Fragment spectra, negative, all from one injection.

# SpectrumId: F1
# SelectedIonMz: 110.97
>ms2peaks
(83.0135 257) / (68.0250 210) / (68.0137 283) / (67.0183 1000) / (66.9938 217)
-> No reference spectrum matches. No confident formula. Eluted at 153 s. Collision energy 30.

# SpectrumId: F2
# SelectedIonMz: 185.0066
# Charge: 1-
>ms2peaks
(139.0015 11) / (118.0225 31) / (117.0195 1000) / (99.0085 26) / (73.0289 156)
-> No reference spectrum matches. No confident formula. By mass alone: 117.0195 C4H5O4-, 73.0289 C3H5O2-. Eluted at 139 s. Collision energy 30.

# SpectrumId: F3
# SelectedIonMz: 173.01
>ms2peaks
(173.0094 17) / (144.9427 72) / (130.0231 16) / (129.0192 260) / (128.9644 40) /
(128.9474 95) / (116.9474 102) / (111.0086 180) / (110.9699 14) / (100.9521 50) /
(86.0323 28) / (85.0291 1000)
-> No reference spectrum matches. No confident formula. By mass alone: 129.0192 C5H5O4-, 111.0086 C5H3O3-, 85.0291 C4H5O2-. Eluted at 144 s. Collision energy 30.

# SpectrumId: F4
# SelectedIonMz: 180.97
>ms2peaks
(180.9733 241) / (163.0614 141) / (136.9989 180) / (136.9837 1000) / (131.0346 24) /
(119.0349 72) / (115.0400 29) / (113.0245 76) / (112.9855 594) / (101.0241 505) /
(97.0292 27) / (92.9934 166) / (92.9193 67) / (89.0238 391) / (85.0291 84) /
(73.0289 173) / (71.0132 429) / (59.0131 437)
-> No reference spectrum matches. No confident formula. The spectrum may be mixed. Eluted at 148 s. Collision energy 30.

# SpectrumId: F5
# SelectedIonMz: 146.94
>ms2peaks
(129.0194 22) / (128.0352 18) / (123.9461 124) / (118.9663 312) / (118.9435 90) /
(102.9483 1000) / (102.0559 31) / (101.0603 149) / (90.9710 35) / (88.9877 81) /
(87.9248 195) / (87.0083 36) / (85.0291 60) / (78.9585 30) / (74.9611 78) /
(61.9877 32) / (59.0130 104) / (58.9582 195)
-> Reads as inorganic or metal-containing ion. Eluted at 152 s. Collision energy 30.

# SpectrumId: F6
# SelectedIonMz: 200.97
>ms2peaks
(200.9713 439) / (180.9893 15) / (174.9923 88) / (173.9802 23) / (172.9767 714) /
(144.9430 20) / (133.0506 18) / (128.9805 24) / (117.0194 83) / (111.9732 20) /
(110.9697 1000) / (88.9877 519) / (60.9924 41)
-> Reads as inorganic or metal-containing ion. The spectrum may be mixed. Eluted at 147 s. Collision energy 30.

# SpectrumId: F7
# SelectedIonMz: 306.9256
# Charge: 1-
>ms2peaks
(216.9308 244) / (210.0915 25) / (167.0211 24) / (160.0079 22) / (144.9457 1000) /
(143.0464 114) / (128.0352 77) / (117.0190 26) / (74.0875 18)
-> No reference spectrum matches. No confident formula. Eluted at 142 s. Collision energy 30.

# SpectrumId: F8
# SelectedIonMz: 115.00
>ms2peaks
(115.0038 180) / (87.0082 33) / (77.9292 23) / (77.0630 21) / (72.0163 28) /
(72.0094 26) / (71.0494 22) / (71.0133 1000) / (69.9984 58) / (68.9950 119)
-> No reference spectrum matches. No confident formula. Eluted at 139 s. Collision energy 30.

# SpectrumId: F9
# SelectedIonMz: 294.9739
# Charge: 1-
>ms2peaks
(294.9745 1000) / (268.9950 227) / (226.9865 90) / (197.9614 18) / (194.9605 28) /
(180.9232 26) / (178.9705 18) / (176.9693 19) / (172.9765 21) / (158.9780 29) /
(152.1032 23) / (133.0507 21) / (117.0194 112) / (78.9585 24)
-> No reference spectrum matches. No confident formula. Eluted at 151 s. Collision energy 30.

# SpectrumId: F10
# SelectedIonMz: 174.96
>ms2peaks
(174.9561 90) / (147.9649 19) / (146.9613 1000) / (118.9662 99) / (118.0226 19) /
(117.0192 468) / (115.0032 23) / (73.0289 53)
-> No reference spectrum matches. No confident formula. Eluted at 139 s. Collision energy 30.

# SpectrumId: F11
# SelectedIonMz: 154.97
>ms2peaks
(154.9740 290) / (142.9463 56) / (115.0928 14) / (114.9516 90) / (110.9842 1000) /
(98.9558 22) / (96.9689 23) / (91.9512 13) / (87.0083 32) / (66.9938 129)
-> Reads as inorganic or metal-containing ion. Eluted at 147 s. Collision energy 30.

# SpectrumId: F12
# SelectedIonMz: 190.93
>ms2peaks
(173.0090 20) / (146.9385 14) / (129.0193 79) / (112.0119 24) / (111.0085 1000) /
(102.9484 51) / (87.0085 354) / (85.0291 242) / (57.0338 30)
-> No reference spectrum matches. No confident formula. The spectrum may be mixed. Eluted at 146 s. Collision energy 30.

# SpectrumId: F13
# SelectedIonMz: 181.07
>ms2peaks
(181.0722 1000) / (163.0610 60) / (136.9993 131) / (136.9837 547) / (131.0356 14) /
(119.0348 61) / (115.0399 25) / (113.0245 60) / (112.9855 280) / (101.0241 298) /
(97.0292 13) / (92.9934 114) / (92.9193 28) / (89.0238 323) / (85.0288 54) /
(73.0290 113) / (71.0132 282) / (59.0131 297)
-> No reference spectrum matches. No confident formula. By mass alone: 163.0610 C6H11O5-, 119.0348 C4H7O4-, 89.0238 C3H5O3-, 73.0290 C3H5O2-. The spectrum may be mixed. Eluted at 147 s. Collision energy 30.

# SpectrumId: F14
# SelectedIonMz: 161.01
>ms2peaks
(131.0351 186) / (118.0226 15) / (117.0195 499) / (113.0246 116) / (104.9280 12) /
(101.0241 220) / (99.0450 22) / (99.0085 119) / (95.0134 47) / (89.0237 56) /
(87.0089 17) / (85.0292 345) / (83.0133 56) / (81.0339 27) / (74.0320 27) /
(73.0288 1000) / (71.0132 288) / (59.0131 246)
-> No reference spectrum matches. No confident formula. By mass alone: 117.0195 C4H5O4-, 113.0246 C5H5O3-, 101.0241 C4H5O3-, 99.0085 C4H3O3-, 85.0292 C4H5O2-, 83.0133 C4H3O2-. The spectrum may be mixed. Eluted at 141 s. Collision energy 30.

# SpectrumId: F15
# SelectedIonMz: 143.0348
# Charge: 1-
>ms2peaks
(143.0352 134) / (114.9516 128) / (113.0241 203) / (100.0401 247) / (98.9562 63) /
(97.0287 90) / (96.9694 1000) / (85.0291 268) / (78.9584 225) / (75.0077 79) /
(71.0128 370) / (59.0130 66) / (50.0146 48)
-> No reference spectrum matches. No confident formula. By mass alone: 113.0241 C5H5O3-, 85.0291 C4H5O2-. Eluted at 139 s. Collision energy 30.

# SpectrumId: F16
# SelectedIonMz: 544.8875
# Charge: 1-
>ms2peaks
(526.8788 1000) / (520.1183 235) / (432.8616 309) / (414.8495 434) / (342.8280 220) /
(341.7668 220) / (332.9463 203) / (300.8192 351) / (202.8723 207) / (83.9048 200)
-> Reads as inorganic or metal-containing ion. Eluted at 141 s. Collision energy 30.

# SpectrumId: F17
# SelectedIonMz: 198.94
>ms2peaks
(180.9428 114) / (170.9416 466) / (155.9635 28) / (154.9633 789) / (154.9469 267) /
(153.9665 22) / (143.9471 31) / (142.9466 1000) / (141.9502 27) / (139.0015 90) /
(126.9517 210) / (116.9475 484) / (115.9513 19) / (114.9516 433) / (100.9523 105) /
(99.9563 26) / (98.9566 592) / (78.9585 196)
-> Reads as inorganic or metal-containing ion. Eluted at 146 s. Collision energy 30.

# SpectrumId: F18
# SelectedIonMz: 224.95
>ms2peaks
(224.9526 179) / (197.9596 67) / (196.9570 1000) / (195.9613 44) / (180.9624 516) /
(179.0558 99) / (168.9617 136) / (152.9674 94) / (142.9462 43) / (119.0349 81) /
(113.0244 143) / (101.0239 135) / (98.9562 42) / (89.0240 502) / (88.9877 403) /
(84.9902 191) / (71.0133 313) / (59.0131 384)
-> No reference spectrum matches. No confident formula. The spectrum may be mixed. Eluted at 152 s. Collision energy 30.

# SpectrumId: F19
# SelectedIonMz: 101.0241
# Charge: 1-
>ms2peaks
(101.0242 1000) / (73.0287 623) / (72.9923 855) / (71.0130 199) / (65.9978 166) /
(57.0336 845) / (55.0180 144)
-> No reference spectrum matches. No confident formula. Eluted at 149 s. Collision energy 30.

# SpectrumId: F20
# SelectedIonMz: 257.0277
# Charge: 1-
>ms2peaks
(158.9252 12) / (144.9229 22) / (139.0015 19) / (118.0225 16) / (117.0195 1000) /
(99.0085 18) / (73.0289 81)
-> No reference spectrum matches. No confident formula. By mass alone: 117.0195 C4H5O4-, 73.0289 C3H5O2-. Eluted at 153 s. Collision energy 30.

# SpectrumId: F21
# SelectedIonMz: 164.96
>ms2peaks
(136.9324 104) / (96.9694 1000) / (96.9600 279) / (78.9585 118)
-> Reads as inorganic or metal-containing ion. Eluted at 149 s. Collision energy 30.

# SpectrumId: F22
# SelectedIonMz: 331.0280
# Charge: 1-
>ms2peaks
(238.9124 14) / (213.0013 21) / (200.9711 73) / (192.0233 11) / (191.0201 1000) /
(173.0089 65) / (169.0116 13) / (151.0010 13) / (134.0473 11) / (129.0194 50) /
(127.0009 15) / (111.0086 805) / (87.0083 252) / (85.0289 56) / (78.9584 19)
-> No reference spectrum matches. No confident formula. By mass alone: 173.0089 C6H5O6-, 111.0086 C5H3O3-, 87.0083 C3H3O3-, 85.0289 C4H5O2-. Eluted at 150 s. Collision energy 30.

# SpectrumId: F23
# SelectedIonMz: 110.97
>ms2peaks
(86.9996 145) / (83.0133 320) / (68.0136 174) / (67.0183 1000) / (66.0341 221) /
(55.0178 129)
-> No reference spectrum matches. No confident formula. The spectrum may be mixed. Eluted at 142 s. Collision energy 30.

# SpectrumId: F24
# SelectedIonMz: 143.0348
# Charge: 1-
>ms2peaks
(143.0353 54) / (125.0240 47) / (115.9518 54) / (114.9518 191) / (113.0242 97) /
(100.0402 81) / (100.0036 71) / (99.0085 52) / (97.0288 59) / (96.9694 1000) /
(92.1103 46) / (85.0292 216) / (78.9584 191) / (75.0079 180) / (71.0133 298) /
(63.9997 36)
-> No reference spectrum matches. No confident formula. By mass alone: 113.0242 C5H5O3-, 100.0036 C3H2NO3-, 99.0085 C4H3O3-, 97.0288 C5H5O2-, 85.0292 C4H5O2-, 71.0133 C3H3O2-. Eluted at 150 s. Collision energy 30.

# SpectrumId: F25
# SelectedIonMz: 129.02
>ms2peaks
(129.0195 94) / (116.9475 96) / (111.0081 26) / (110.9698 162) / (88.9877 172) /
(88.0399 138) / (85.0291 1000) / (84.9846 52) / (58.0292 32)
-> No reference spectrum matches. No confident formula. By mass alone: 85.0291 C4H5O2-. Eluted at 142 s. Collision energy 30.

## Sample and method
Organism or sample type: Zea mays
Acquired on: Thermo Q Exactive Orbitrap
Material: Maize kernel
Treatment: control temperature (normal day / normal night)
Time: 16 days after pollination
Method: negative mode
Run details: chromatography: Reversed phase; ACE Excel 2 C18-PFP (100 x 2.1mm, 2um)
Project: 2014 Biotron Experiment Metabolites
